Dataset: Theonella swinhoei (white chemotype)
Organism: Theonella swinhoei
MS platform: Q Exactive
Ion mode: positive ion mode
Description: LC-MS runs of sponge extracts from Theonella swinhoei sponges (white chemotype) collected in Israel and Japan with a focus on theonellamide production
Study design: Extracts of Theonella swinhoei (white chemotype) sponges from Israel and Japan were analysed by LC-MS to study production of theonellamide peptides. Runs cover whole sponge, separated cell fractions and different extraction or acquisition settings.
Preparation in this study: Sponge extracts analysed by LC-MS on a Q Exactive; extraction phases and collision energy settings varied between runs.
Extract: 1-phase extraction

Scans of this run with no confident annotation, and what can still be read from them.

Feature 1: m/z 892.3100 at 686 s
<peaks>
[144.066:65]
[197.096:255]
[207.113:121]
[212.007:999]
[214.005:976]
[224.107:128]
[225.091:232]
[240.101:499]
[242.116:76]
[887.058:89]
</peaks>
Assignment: Fragments with one fitting formula: 144.066 C6H10NO3+.

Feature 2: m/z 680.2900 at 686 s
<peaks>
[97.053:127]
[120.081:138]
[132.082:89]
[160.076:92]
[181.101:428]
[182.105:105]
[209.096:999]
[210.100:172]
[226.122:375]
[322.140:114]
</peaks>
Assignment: Fragments with one fitting formula: 132.082 C9H10N+, 120.081 C8H10N+.

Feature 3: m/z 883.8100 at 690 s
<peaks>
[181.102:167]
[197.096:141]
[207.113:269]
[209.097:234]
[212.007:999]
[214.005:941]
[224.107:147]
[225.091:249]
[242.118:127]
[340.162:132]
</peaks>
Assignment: Unassigned.

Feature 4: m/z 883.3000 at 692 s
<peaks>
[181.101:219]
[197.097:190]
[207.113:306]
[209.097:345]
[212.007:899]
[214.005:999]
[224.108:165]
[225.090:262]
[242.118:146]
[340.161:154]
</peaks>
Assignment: Not annotated.

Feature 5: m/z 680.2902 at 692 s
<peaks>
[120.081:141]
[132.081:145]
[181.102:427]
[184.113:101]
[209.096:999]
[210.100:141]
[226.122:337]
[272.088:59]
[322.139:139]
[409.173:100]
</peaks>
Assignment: Fragments with one fitting formula: 132.081 C9H10N+, 120.081 C8H10N+.

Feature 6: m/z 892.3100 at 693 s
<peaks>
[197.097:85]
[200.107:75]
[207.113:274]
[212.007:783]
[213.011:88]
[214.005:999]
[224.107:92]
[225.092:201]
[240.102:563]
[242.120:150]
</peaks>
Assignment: Unknown.

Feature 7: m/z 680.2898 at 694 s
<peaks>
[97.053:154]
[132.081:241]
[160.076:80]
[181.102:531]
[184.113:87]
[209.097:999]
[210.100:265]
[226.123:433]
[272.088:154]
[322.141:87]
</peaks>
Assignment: Fragments with one fitting formula: 132.081 C9H10N+.

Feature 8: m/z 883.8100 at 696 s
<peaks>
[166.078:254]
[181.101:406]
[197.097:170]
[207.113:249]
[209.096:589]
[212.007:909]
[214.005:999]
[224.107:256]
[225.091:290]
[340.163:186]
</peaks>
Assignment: Not annotated.

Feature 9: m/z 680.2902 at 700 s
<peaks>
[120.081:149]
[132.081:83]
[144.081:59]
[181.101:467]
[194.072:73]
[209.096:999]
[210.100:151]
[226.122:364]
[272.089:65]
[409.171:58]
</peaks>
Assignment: Fragments with one fitting formula: 144.081 C10H10N+, 132.081 C9H10N+, 120.081 C8H10N+.

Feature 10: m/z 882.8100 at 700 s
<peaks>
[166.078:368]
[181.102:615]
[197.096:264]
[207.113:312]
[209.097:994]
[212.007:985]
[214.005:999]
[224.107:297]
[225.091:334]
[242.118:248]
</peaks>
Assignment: No annotation.

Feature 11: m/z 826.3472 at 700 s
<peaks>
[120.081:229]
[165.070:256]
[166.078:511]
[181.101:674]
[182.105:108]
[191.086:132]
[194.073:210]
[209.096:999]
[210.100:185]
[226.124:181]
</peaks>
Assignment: Fragments with one fitting formula: 120.081 C8H10N+. Commonly read as 120.081 (phenylalanine immonium), though other structures fit.

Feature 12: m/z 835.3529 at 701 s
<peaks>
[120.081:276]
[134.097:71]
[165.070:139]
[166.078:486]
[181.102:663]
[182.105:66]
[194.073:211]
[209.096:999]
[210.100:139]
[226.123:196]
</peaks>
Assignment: Fragments with one fitting formula: 134.097 C9H12N+, 120.081 C8H10N+. Commonly read as 120.081 (phenylalanine immonium), though other structures fit.

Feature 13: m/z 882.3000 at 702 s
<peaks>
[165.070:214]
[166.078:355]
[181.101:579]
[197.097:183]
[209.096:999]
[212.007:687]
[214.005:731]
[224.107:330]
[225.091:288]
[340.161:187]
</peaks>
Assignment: No confident match or formula.

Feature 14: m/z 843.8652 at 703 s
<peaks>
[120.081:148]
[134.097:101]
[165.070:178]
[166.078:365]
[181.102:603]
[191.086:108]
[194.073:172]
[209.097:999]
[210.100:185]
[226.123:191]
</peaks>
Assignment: Fragments with one fitting formula: 134.097 C9H12N+, 120.081 C8H10N+.

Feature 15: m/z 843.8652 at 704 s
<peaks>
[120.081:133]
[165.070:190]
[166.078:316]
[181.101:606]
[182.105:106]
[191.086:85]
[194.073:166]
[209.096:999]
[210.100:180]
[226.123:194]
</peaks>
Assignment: Fragments with one fitting formula: 120.081 C8H10N+.

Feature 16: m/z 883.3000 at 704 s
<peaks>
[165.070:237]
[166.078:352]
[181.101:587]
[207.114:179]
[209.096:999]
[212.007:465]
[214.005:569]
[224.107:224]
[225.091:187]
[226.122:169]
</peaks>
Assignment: No confident match or formula.

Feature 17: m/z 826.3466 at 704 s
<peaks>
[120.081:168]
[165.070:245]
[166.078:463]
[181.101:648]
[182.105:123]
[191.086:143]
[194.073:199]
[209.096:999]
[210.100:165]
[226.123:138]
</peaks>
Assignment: Fragments with one fitting formula: 120.081 C8H10N+. Commonly read as 120.081 (phenylalanine immonium), though other structures fit.

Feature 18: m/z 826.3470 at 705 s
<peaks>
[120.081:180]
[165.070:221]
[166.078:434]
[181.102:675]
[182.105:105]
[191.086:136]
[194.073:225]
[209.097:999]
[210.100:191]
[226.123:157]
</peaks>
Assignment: Fragments with one fitting formula: 120.081 C8H10N+. Commonly read as 120.081 (phenylalanine immonium), though other structures fit.

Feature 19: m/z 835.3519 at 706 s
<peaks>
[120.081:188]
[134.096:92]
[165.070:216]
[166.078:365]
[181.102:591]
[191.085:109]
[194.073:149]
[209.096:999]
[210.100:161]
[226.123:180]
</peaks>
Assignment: Fragments with one fitting formula: 134.096 C9H12N+, 120.081 C8H10N+. Commonly read as 120.081 (phenylalanine immonium), though other structures fit.

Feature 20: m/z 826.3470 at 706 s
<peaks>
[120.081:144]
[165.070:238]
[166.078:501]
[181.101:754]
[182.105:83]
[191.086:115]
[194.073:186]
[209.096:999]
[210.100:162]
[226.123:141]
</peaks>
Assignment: Fragments with one fitting formula: 120.081 C8H10N+.

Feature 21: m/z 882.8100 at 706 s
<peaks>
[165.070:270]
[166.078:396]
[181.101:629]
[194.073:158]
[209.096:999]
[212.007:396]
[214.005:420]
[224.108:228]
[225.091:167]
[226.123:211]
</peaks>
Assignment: No confident match or formula.

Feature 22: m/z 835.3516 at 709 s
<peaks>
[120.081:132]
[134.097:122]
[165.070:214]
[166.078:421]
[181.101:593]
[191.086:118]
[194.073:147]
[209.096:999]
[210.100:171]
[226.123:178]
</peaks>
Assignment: Fragments with one fitting formula: 134.097 C9H12N+, 120.081 C8H10N+.

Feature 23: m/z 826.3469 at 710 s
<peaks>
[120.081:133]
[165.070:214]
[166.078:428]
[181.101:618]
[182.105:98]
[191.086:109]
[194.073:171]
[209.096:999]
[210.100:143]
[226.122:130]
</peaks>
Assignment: Fragments with one fitting formula: 120.081 C8H10N+.

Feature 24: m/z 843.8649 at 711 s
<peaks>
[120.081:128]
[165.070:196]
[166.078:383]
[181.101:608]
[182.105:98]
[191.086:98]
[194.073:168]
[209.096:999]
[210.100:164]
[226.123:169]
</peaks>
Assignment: Fragments with one fitting formula: 120.081 C8H10N+.

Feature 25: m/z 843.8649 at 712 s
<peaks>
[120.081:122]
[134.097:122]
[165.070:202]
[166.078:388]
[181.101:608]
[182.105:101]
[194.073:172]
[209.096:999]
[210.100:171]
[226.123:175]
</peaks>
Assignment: Fragments with one fitting formula: 134.097 C9H12N+, 120.081 C8H10N+.

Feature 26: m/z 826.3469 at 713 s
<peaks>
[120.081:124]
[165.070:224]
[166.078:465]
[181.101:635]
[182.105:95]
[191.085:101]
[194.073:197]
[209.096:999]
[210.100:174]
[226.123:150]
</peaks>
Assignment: Fragments with one fitting formula: 120.081 C8H10N+.

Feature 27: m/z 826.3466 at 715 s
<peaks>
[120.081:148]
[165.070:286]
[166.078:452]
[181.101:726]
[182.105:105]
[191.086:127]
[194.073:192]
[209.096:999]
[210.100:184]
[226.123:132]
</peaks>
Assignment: Fragments with one fitting formula: 120.081 C8H10N+.

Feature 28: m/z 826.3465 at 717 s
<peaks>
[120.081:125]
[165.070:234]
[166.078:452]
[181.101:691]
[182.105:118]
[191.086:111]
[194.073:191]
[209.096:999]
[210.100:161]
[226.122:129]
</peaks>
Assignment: Fragments with one fitting formula: 120.081 C8H10N+.

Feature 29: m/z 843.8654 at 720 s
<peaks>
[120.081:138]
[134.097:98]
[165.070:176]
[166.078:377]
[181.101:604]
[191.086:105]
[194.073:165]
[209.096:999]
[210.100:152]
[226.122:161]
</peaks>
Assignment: Fragments with one fitting formula: 134.097 C9H12N+, 120.081 C8H10N+.

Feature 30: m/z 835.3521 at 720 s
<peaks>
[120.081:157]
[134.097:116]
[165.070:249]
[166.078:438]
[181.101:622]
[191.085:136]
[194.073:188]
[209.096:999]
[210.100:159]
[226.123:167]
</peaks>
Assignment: Fragments with one fitting formula: 134.097 C9H12N+, 120.081 C8H10N+. Commonly read as 120.081 (phenylalanine immonium), though other structures fit.

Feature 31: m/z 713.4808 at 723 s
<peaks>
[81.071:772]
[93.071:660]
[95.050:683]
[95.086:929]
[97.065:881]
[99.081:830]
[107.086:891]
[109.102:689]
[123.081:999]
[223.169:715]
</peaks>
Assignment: Candidate ion formulas, none certain: C39H69O11+ 0.22. Fragments with one fitting formula: 123.081 C8H11O+, 109.102 C8H13+, 107.086 C8H11+, 99.081 C6H11O+, 97.065 C6H9O+, 95.086 C7H11+, 95.050 C6H7O+, 93.071 C7H9+, 81.071 C6H9+.

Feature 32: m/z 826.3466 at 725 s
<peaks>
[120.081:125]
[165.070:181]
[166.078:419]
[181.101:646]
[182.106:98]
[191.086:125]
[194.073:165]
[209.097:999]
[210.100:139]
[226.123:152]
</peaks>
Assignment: Fragments with one fitting formula: 120.081 C8H10N+.

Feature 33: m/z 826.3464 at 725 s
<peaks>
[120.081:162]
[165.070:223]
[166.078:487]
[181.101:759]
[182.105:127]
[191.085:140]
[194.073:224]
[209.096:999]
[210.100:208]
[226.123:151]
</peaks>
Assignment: Fragments with one fitting formula: 120.081 C8H10N+. Commonly read as 120.081 (phenylalanine immonium), though other structures fit.

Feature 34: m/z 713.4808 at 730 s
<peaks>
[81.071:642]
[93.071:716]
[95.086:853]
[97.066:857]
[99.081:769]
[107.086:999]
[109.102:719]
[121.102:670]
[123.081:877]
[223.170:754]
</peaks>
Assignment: Candidate ion formulas, none certain: C39H69O11+ 0.19. Fragments with one fitting formula: 123.081 C8H11O+, 109.102 C8H13+, 107.086 C8H11+, 99.081 C6H11O+, 97.066 C6H9O+, 95.086 C7H11+, 93.071 C7H9+, 81.071 C6H9+.
